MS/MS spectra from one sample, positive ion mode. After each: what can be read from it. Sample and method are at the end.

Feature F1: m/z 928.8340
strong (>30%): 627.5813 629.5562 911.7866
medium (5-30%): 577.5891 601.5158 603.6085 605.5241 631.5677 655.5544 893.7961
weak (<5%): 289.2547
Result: Ion formula C59H110NO6+; adduct and structure open. Observed at 1702 s.

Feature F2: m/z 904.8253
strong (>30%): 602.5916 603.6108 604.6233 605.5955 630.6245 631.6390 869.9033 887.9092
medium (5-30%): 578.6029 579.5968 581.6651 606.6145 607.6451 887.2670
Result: Ion formula C57H108NO6+; adduct and structure open. The selected precursor is its M+2 isotope peak. Observed at 1703 s.

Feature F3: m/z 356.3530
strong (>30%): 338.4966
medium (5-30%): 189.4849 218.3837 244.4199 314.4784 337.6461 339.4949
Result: Ion formula C22H46NO2+; adduct and structure open. A better scan would help confirm this. Much of the strong signal is not assigned to this ion. Observed at 1706 s.

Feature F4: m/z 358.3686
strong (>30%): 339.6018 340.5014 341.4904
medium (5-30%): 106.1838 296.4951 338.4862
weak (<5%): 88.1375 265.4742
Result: Ion formula C22H48NO2+; adduct and structure open. A better scan would help confirm this. Observed at 1707 s.

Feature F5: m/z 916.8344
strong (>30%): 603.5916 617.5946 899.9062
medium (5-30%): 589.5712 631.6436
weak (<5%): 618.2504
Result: Tentative composition C58H110NO6+. Observed at 1707 s.

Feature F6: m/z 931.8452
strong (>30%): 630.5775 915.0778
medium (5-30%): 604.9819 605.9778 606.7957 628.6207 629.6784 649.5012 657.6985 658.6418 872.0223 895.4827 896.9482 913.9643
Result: Tentative composition C58H111N2O6+. This ion alone may not settle the call. Observed at 1707 s.

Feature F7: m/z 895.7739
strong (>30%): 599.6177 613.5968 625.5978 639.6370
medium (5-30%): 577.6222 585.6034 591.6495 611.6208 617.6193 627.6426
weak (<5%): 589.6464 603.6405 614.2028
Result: Ion formula C56H104NaO6+; adduct and structure open. A better scan would help confirm this. Observed at 1708 s.

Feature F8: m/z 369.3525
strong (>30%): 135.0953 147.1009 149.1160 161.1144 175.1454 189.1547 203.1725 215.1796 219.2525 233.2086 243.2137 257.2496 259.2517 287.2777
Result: Ion formula C27H45+; adduct and structure open. A better scan would help confirm this. Much of the strong signal is not assigned to this ion. Observed at 1713 s.

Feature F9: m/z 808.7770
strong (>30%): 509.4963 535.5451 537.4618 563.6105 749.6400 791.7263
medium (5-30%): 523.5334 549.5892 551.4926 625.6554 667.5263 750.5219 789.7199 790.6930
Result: Tentative composition C51H102NO5+. Observed at 1715 s.

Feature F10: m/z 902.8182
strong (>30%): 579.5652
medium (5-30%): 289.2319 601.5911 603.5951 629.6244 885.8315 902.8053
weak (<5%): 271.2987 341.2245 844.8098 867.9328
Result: Ion formula C57H108NO6+; adduct and structure open. Much of the strong signal is not assigned to this ion. Observed at 1715 s.

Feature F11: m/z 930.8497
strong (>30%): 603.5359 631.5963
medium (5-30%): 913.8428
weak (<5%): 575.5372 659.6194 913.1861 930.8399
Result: Ion formula C59H112NO6+; adduct and structure open. Observed at 1716 s.

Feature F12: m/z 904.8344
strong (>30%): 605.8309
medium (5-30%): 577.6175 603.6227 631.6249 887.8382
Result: Tentative composition C57H110NO6+. Observed at 1717 s.

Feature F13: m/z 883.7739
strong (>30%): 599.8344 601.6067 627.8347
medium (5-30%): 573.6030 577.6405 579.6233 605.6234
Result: Ion formula C55H104NaO6+; adduct and structure open. A better scan would help confirm this. Much of the strong signal is not assigned to this ion. Observed at 1720 s.

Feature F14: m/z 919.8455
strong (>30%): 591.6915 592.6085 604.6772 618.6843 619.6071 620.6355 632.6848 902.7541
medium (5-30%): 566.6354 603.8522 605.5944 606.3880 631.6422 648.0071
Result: Tentative composition C57H111N2O6+. This ion alone may not settle the call. Observed at 1728 s.

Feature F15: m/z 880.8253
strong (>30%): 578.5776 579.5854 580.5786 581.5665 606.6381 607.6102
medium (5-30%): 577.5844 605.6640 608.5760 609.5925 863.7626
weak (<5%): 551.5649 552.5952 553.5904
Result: Tentative composition C55H108NO6+. The selected precursor is its M+2 isotope peak. Observed at 1728 s.

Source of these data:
Organism or sample type: Homo sapiens
Mass spectrometer: LTQ Orbitrap Velos
Preparation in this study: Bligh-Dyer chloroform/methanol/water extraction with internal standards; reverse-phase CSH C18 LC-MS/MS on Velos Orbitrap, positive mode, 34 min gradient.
Treatment: viral protein NSP1 plasmid
Time: 48 h
Material: cells
Strain: HEK293T
Study: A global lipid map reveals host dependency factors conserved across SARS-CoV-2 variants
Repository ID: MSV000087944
